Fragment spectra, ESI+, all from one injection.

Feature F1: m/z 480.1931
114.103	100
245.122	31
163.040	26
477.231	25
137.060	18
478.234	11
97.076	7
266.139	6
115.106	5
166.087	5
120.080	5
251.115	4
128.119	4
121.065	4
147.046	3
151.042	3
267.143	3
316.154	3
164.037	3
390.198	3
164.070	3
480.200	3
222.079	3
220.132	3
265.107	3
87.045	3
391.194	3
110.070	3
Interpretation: Small ions: 114.103 C5H12N3+, 97.076 C5H9N2+. Formula: undetermined. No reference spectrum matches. Retention 3.7 min.

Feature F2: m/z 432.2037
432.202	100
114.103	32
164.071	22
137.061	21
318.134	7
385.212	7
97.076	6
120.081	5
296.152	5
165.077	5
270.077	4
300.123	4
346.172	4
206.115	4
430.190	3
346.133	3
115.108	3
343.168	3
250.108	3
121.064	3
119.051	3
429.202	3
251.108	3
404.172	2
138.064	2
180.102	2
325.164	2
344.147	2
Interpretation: Small ions: 120.081 C8H10N+, 97.076 C5H9N2+. Formula: undetermined. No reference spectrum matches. Retention 3.8 min.

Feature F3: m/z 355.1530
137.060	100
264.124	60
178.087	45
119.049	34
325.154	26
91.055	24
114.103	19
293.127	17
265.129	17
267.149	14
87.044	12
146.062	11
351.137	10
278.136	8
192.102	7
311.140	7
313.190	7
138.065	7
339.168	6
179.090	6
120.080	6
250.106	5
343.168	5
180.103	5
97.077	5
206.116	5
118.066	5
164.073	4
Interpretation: Small ions: 91.055 C7H7+, 87.044 C4H7O2+. Formula: undetermined. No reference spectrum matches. Retention 3.6 min.

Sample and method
Source given for the study: food metagenome
Mass spectrometer: maXis
Food category: food_source_plant
Setting: solid material, frozen
Material: Olives_NFS
Extract: ethanol-water (19:1)
Method: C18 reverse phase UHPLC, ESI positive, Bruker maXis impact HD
Project: GFOP - Food - Beverage - Data set 1
Tags: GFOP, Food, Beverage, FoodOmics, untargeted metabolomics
